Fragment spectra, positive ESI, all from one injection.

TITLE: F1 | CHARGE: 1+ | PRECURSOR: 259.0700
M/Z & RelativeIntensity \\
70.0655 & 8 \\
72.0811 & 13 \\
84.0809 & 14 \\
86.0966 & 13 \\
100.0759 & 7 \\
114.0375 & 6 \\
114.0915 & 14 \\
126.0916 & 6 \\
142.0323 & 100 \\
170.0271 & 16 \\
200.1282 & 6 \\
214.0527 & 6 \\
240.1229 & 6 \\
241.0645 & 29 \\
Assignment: Low-mass fragments fit 84.0809 C5H10N+, 72.0811 C4H10N+, 70.0655 C4H8N+. No confident formula. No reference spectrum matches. Retention 1.4 min.

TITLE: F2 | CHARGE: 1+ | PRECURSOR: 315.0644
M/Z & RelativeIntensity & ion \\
70.0655 & 19 & C4H8N+ \\
84.0810 & 10 & C5H10N+ \\
86.0965 & 13 &  \\
101.0598 & 30 & C5H9O2+ \\
114.0663 & 31 &  \\
173.0712 & 14 & C10H9N2O+ (C2H6O5S lost) \\
185.0708 & 11 & C11H9N2O+ (CH6O5S lost) \\
187.0868 & 17 & C11H11N2O+ (CH4O5S lost) \\
197.0713 & 11 &  \\
199.0867 & 100 &  \\
215.0819 & 39 & C12H11N2O2+ (H4O4S lost) \\
217.0975 & 38 & C12H13N2O2+ (H2O4S lost) \\
297.0535 & 40 & C12H13N2O5S+ (H2O lost) \\
315.0644 & 76 & C12H15N2O6S+ precursor \\
Assignment: Best ion formula, uncertain: C12H15N2O6S+. (p = 0.74). Retention 1.4 min.

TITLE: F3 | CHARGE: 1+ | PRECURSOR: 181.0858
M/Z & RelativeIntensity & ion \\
84.0809 & 6 &  \\
91.0543 & 8 & C7H7+ (C3H6O3 lost) \\
108.0445 & 23 &  \\
121.0648 & 100 & C8H9O+ (C2H4O2 lost) \\
134.0601 & 10 &  \\
135.0804 & 8 & C9H11O+ (CH2O2 lost) \\
136.0757 & 7 &  \\
138.0676 & 12 & C8H10O2+• \\
139.0755 & 10 & C8H11O2+ (C2H2O lost) \\
148.0758 & 16 &  \\
149.0599 & 41 & C9H9O2+ (CH4O lost) \\
152.0703 & 8 &  \\
158.0232 & 6 &  \\
181.0853 & 12 & C10H13O3+ precursor \\
Assignment: Likely formula C10H12O3 ([M+H]+, ion C10H13O3+). (p = 0.77). Retention 1.4 min.

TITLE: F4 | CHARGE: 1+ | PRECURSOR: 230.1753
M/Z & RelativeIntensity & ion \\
70.0655 & 7 & C4H8N+ (C8H16O3 lost) \\
72.0811 & 8 & C4H10N+ (C8H14O3 lost) \\
84.0809 & 5 & C5H10N+ (C7H14O3 lost) \\
86.0966 & 14 & C5H12N+ (C7H12O3 lost) \\
98.0965 & 8 & C6H12N+ (C6H12O3 lost) \\
101.0597 & 6 & C5H9O2+ (C7H15NO lost) \\
114.0663 & 16 &  \\
116.0707 & 8 & C5H10NO2+ (C7H14O lost) \\
121.0648 & 4 & C8H9O+ (C4H15NO2 lost) \\
126.0914 & 21 & C7H12NO+ (C5H12O2 lost) \\
144.1020 & 100 & C7H14NO2+ (C5H10O lost) \\
166.1227 & 5 & C10H16NO+ (C2H8O2 lost) \\
212.0917 & 4 &  \\
230.1754 & 9 & C12H24NO3+ precursor \\
Assignment: Likely formula C12H23NO3 ([M+H]+, ion C12H24NO3+). (p = 0.72). Retention 1.5 min.

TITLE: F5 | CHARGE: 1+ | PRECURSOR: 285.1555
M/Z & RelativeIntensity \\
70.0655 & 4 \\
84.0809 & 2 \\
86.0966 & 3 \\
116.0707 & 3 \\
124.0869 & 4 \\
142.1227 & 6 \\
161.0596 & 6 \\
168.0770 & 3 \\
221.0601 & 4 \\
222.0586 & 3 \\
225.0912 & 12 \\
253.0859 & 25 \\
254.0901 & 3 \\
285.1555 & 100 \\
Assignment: Low-mass fragments fit 116.0707 C5H10NO2+, 86.0966 C5H12N+, 84.0809 C5H10N+, 70.0655 C4H8N+. No confident formula. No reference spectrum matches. Retention 1.5 min.

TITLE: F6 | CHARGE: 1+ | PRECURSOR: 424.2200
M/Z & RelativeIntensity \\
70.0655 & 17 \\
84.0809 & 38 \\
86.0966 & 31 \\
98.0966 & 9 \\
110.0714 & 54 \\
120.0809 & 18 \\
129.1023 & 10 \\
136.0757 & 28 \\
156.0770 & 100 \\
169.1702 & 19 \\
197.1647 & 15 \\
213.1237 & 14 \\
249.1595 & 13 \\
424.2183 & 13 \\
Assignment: Low-mass fragments fit 169.1702 C10H21N2+, 120.0809 C8H10N+, 98.0966 C6H12N+, 86.0966 C5H12N+, 84.0809 C5H10N+, 70.0655 C4H8N+. No confident formula. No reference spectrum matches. Retention 1.5 min.

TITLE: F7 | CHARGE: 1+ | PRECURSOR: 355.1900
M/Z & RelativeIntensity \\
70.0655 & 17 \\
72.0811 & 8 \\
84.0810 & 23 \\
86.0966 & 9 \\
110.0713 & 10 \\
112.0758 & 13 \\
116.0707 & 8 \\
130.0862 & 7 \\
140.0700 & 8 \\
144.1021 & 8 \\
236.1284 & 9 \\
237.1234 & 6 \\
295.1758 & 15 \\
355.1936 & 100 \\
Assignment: Low-mass fragments fit 116.0707 C5H10NO2+, 86.0966 C5H12N+, 84.0810 C5H10N+, 72.0811 C4H10N+, 70.0655 C4H8N+. No confident formula. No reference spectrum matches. Retention 1.5 min.

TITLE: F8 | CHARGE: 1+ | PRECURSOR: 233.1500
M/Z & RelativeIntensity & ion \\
60.0449 & 42 & C2H6NO+ (C8H15NO3 lost) \\
70.0655 & 65 & C4H8N+ (C6H13NO4 lost) \\
72.0811 & 89 & C4H10N+ (C6H11NO4 lost) \\
84.0446 & 31 & C4H6NO+ (C6H15NO3 lost) \\
84.0810 & 28 & C5H10N+ (C5H11NO4 lost) \\
86.0966 & 29 & C5H12N+ (C5H9NO4 lost) \\
114.0664 & 42 &  \\
126.0914 & 47 & C7H12NO+ (C3H9NO3 lost) \\
130.0500 & 54 & C5H8NO3+ (C5H13NO lost) \\
133.0760 & 37 & C8H9N2+ (C2H12O4 lost) \\
146.1177 & 100 & C7H16NO2+ (C3H5NO2 lost) \\
148.0606 & 31 & C5H10NO4+ (C5H11N lost) \\
159.1130 & 96 & C7H15N2O2+ (C3H6O2 lost) \\
190.1074 & 25 & C8H16NO4+ (C2H5N lost) \\
Assignment: Best ion formula, uncertain: C10H21N2O4+. (p = 0.64). Retention 1.6 min.

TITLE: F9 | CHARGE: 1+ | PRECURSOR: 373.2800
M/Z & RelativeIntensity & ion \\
70.0655 & 23 & C4H8N+ \\
72.0811 & 11 & C4H10N+ \\
74.0604 & 13 & C3H8NO+ \\
84.0810 & 73 & C5H10N+ \\
86.0966 & 75 & C5H12N+ \\
101.1075 & 8 & C5H13N2+ \\
129.1023 & 100 & C6H13N2O+ \\
174.1126 & 10 & C8H16NO3+ (C10H21N3O lost) \\
197.1649 & 10 & C11H21N2O+ (C7H16N2O3 lost) \\
199.1805 & 24 & C11H23N2O+ (C7H14N2O3 lost) \\
227.1758 & 7 & C12H23N2O2+ (C6H14N2O2 lost) \\
233.1496 & 7 & C10H21N2O4+ (C8H16N2 lost) \\
242.1868 & 9 & C12H24N3O2+ (C6H13NO2 lost) \\
373.2804 & 22 & C18H37N4O4+ precursor \\
Assignment: Likely formula C18H36N4O4 ([M+H]+, ion C18H37N4O4+). Class: Polypeptides. (p = 0.97). Retention 1.7 min.
Candidates for C18H36N4O4 [M+H]+, with the chance of each: 0.08 Lys-Leu-Leu, CC(C)CC(NC(=O)C(CC(C)C)NC(=O)C(N)CCCCN)C(=O)O | 0.04 Lys-Leu-Ile, CCC(C)C(NC(=O)C(CC(C)C)NC(=O)C(N)CCCCN)C(=O)O | 0.04 Lys-Ile-Leu, CCC(C)C(NC(=O)C(N)CCCCN)C(=O)NC(CC(C)C)C(=O)O | 0.04 Lys-Ile-Ile, CCC(C)C(NC(=O)C(NC(=O)C(N)CCCCN)C(C)CC)C(=O)O | 0.80 none of these

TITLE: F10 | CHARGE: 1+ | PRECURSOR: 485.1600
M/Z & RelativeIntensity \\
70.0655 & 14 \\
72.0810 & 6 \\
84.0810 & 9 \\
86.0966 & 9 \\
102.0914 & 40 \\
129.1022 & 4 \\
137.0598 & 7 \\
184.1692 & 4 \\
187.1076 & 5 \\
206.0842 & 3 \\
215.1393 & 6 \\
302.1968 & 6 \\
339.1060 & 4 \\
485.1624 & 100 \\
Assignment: Low-mass fragments fit 86.0966 C5H12N+, 84.0810 C5H10N+, 72.0810 C4H10N+, 70.0655 C4H8N+. Formula candidates: C17H29N2O14+ 0.23. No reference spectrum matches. Retention 1.7 min.

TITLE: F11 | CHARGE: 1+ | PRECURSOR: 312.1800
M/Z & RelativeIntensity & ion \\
55.0548 & 5 & C4H7+ \\
70.0654 & 5 & C4H8N+ \\
84.0810 & 10 & C5H10N+ \\
101.0598 & 8 & C5H9O2+ \\
183.1127 & 3 &  \\
193.0973 & 3 &  \\
194.1175 & 8 & C11H16NO2+ (C5H10O3 lost) \\
196.0964 & 5 & C10H14NO3+ (C6H12O2 lost) \\
208.0424 & 3 &  \\
211.1078 & 4 &  \\
212.1282 & 12 & C11H18NO3+ (C5H8O2 lost) \\
294.1714 & 3 & C16H24NO4+ (H2O lost) \\
295.1289 & 4 &  \\
312.1807 & 100 & C16H26NO5+ precursor \\
Assignment: Best ion formula, uncertain: C16H26NO5+. The call may need more than this one scan. (p = 0.53). Retention 1.7 min.

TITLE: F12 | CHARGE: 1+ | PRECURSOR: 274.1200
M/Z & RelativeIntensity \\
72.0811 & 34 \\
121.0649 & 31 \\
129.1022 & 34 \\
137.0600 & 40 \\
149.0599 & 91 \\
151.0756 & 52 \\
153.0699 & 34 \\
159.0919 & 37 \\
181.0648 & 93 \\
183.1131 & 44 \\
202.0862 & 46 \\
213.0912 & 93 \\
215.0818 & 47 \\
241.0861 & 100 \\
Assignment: Low-mass fragments fit 72.0811 C4H10N+. Formula candidates: C12H21NO4P+ 0.28. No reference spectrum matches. Retention 1.7 min.

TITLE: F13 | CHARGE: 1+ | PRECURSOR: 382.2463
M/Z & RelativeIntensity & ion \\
70.0655 & 12 & C4H8N+ \\
72.0811 & 11 & C4H10N+ \\
84.0809 & 13 & C5H10N+ \\
86.0966 & 32 & C5H12N+ \\
110.0714 & 100 & C5H8N3+ \\
136.0758 & 9 & C8H10NO+ \\
138.0662 & 10 & C6H8N3O+ \\
173.1286 & 21 & C8H17N2O2+ \\
178.1340 & 25 & C10H16N3+ \\
223.1557 & 71 & C11H19N4O+ (C7H13NO3 lost) \\
234.1240 & 35 & C12H16N3O2+ (C6H16N2O2 lost) \\
235.1271 & 17 &  \\
251.1504 & 47 & C12H19N4O2+ (C6H13NO2 lost) \\
382.2426 & 21 & C18H32N5O4+ precursor \\
Assignment: Likely formula C18H31N5O4 ([M+H]+, ion C18H32N5O4+). Class: Polypeptides. (p = 0.97). Retention 1.7 min.
Candidates for C18H31N5O4 [M+H]+, with the chance of each: 0.06 CCC(C)C(NC(=O)C(NC(=O)C(N)Cc1cnc[nH]1)C(C)CC)C(=O)O | 0.04 CC(C)CC(NC(=O)C(CC(C)C)NC(=O)C(N)Cc1cnc[nH]1)C(=O)O | 0.90 none of these

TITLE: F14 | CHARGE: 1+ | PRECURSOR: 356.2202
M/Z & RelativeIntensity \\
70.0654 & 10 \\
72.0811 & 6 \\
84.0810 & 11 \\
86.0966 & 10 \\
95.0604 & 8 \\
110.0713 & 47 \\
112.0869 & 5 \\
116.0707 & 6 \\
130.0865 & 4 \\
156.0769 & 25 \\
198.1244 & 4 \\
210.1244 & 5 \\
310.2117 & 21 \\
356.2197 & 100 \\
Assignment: Low-mass fragments fit 116.0707 C5H10NO2+, 95.0604 C5H7N2+, 86.0966 C5H12N+, 84.0810 C5H10N+, 72.0811 C4H10N+, 70.0654 C4H8N+. Formula candidates: C17H30N3O5+ 0.16. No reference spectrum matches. Retention 1.7 min.

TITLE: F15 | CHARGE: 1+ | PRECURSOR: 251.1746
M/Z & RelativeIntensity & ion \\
55.0548 & 4 & C4H7+ (C10H16N2O2 lost) \\
70.0654 & 2 & C4H8N+ (C10H15NO2 lost) \\
72.0812 & 3 & C4H10N+ (C10H13NO2 lost) \\
84.0810 & 6 & C5H10N+ (C9H13NO2 lost) \\
86.0966 & 9 & C5H12N+ (C9H11NO2 lost) \\
101.0598 & 5 & C5H9O2+ (C9H14N2 lost) \\
109.0761 & 11 & C6H9N2+ (C8H14O2 lost) \\
120.0808 & 11 & C8H10N+ (C6H13NO2 lost) \\
129.1023 & 3 & C6H13N2O+ (C8H10O lost) \\
150.0552 & 5 & C8H8NO2+ (C6H15N lost) \\
151.1232 & 12 & C9H15N2+ (C5H8O2 lost) \\
192.1149 & 4 & C12H16O2+• \\
233.1314 & 4 &  \\
251.1755 & 100 & C14H23N2O2+ precursor \\
Assignment: Best ion formula, uncertain: C14H23N2O2+. (p = 0.80). Retention 1.7 min.

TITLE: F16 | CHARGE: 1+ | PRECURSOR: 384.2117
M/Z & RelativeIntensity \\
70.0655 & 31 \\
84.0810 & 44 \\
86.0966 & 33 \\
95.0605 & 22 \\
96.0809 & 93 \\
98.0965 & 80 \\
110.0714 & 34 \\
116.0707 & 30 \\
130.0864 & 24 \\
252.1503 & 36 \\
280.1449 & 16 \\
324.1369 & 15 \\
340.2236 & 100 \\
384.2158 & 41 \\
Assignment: Neutral losses: CO2 to 340.2236. Low-mass fragments fit 116.0707 C5H10NO2+, 98.0965 C6H12N+, 96.0809 C6H10N+, 95.0605 C5H7N2+, 86.0966 C5H12N+, 84.0810 C5H10N+, 70.0655 C4H8N+. Formula candidates: C18H30N3O6+ 0.15. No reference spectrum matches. Retention 1.8 min.

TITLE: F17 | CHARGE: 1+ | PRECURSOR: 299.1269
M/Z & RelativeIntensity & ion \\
70.0655 & 5 &  \\
107.0492 & 13 & C7H7O+ (C11H12O3 lost) \\
114.0663 & 8 &  \\
123.0441 & 100 & C7H7O2+ (C11H12O2 lost) \\
133.0648 & 6 & C9H9O+ (C9H10O3 lost) \\
137.0598 & 11 & C8H9O2+ (C10H10O2 lost) \\
145.0649 & 6 & C10H9O+ (C8H10O3 lost) \\
149.0598 & 6 & C9H9O2+ (C9H10O2 lost) \\
151.0755 & 5 & C9H11O2+ (C9H8O2 lost) \\
157.0651 & 6 & C11H9O+ (C7H10O3 lost) \\
171.0806 & 8 & C12H11O+ (C6H8O3 lost) \\
175.0755 & 6 & C11H11O2+ (C7H8O2 lost) \\
253.1662 & 7 &  \\
281.1171 & 20 & C18H17O3+ (H2O lost) \\
Assignment: Likely formula C18H18O4 ([M+H]+, ion C18H19O4+). (p = 0.76). Retention 2.0 min.
Candidates for C18H18O4 [M+H]+, with the chance of each: 0.39 Enterolactone, O=C1OCC(Cc2cccc(O)c2)C1Cc1cccc(O)c1 | 0.61 none of these

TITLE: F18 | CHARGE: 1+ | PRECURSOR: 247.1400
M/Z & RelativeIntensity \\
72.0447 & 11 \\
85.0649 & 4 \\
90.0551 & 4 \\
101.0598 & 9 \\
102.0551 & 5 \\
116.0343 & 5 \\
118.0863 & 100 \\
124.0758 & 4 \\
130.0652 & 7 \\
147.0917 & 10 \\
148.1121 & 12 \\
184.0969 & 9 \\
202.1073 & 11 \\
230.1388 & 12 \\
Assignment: Low-mass fragments fit 148.1121 C10H14N+, 118.0863 C5H12NO2+, 116.0343 C4H6NO3+, 72.0447 C3H6NO+. Formula candidates: C9H19N4O4+ 0.18. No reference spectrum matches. Retention 2.1 min.

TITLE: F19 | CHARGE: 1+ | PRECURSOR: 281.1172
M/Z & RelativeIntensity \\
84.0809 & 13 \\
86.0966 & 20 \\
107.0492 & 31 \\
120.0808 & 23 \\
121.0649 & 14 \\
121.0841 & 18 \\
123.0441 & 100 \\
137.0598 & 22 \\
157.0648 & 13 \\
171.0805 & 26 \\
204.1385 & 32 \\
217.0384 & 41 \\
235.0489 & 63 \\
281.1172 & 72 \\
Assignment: Low-mass fragments fit 120.0808 C8H10N+, 86.0966 C5H12N+, 84.0809 C5H10N+. No confident formula. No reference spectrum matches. Retention 2.1 min.

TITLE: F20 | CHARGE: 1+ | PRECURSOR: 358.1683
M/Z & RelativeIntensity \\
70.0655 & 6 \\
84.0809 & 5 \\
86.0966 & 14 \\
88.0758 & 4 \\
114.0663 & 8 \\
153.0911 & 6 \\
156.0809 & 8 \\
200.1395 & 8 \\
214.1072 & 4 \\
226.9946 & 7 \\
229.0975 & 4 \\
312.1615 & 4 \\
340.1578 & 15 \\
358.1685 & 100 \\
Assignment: Neutral losses: H2O to 340.1578, CH2O2 to 312.1615. Low-mass fragments fit 156.0809 C11H10N+, 88.0758 C4H10NO+, 86.0966 C5H12N+, 84.0809 C5H10N+, 70.0655 C4H8N+. No confident formula. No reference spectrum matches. Retention 2.1 min.

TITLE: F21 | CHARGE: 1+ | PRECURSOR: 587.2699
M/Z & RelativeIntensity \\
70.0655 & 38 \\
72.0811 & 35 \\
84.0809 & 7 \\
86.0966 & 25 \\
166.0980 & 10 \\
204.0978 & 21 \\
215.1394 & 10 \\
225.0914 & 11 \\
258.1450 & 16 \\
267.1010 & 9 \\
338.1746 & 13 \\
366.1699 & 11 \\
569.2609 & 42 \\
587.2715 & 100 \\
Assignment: Neutral losses: H2O to 569.2609. Low-mass fragments fit 86.0966 C5H12N+, 84.0809 C5H10N+, 72.0811 C4H10N+, 70.0655 C4H8N+. Formula candidates: C29H39N4O9+ 0.23. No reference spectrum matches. Retention 2.3 min.

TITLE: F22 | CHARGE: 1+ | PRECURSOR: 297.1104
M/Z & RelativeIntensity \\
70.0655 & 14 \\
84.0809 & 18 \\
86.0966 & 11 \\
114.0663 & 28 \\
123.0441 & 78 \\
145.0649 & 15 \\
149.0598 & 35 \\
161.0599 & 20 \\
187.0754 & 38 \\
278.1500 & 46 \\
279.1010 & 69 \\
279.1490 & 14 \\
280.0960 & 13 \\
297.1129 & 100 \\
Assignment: Neutral losses: H2O to 279.1010. Low-mass fragments fit 86.0966 C5H12N+, 84.0809 C5H10N+, 70.0655 C4H8N+. No confident formula. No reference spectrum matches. Retention 2.3 min.

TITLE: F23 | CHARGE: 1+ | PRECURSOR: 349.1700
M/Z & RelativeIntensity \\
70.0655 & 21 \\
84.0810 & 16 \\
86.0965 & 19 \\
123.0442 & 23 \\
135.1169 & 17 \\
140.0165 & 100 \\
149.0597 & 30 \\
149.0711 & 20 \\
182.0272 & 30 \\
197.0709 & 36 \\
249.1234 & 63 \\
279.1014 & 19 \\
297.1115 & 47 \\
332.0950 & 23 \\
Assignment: Low-mass fragments fit 135.1169 C10H15+, 86.0965 C5H12N+, 84.0810 C5H10N+, 70.0655 C4H8N+. No confident formula. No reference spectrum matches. Retention 2.3 min.

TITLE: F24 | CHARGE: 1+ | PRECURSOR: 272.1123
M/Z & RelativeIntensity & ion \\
84.0809 & 9 &  \\
86.0966 & 13 &  \\
107.0856 & 8 & C8H11+ (C4H7NO6 lost) \\
165.0699 & 15 &  \\
177.0547 & 17 & C10H9O3+ (C2H9NO3 lost) \\
183.0804 & 14 &  \\
191.0703 & 39 & C11H11O3+ (CH7NO3 lost) \\
209.0810 & 100 & C11H13O4+ (CH5NO2 lost) \\
211.0754 & 16 &  \\
219.0656 & 40 & C12H11O4+ (2 H2O + NH3 lost) \\
231.0544 & 13 &  \\
237.0758 & 42 & C12H13O5+ (H2O + NH3 lost) \\
240.1368 & 8 &  \\
254.1746 & 8 &  \\
Assignment: Likely formula C12H14O6 ([M+NH4]+, ion C12H18NO6+). (p = 0.87). Retention 2.3 min.

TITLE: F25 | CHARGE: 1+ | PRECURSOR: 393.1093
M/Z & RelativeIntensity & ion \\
70.0654 & 7 & C4H8N+ \\
72.0811 & 6 & C4H10N+ \\
86.0966 & 18 & C5H12N+ \\
120.0808 & 21 & C8H10N+ \\
126.0551 & 6 & C6H8NO2+ \\
136.0758 & 15 & C8H10NO+ \\
151.0391 & 6 & C8H7O3+ \\
156.0479 & 6 & C7H10NOS+ \\
175.0870 & 6 & C10H11N2O+ \\
184.0428 & 100 & C8H10NO2S+ \\
217.0975 & 6 & C12H13N2O2+ (C6H8O4S lost) \\
234.1238 & 18 & C14H18O3+• \\
347.1053 & 5 & C17H19N2O4S+ (CH2O2 lost) \\
393.1107 & 31 & C18H21N2O6S+ precursor \\
Assignment: Best ion formula, uncertain: C18H21N2O6S+. (p = 0.68). Retention 2.4 min.

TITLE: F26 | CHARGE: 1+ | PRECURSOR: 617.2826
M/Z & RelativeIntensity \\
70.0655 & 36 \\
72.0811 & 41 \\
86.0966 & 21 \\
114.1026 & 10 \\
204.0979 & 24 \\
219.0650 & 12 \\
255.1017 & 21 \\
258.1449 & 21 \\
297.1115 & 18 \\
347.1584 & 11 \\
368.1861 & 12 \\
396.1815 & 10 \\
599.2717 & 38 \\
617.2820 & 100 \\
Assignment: Neutral losses: H2O to 599.2717. Low-mass fragments fit 86.0966 C5H12N+, 72.0811 C4H10N+, 70.0655 C4H8N+. Formula candidates: C35H41N2O8+ 0.23. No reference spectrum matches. Retention 2.4 min.

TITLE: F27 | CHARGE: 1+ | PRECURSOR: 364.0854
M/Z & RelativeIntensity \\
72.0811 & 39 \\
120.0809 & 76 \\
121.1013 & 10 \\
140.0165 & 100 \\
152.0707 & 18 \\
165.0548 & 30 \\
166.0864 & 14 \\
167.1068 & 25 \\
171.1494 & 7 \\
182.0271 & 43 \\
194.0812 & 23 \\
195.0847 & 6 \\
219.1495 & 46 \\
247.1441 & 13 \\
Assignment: Low-mass fragments fit 120.0809 C8H10N+, 72.0811 C4H10N+. Formula candidates: C17H19ClN3O2S+ 0.27. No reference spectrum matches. Retention 2.4 min.

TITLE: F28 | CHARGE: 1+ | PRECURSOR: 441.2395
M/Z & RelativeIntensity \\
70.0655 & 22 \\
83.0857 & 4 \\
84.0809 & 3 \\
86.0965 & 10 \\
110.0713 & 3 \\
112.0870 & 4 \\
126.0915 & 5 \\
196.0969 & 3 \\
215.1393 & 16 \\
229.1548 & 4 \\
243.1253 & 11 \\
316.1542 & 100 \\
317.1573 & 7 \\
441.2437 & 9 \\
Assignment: Low-mass fragments fit 86.0965 C5H12N+, 70.0655 C4H8N+. Formula candidates: C25H33N2O5+ 0.13. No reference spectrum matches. Retention 2.4 min.

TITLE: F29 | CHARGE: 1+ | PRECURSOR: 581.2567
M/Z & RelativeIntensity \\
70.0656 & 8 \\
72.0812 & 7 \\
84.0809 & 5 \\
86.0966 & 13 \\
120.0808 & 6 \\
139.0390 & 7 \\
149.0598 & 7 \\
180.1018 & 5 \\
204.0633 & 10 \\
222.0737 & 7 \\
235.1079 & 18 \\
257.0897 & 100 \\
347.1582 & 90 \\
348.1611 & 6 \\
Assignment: Low-mass fragments fit 120.0808 C8H10N+, 86.0966 C5H12N+, 84.0809 C5H10N+, 72.0812 C4H10N+, 70.0656 C4H8N+. No confident formula. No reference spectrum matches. Retention 2.4 min.

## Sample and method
Source: Homo sapiens
MS platform: Q Exactive
Extract: ethanol-water (9:1)
Method: C18 positive ESI, Q Exactive
Material: feces
Clinical group: healthy
Dataset: Amerindians UrbanizationGradient
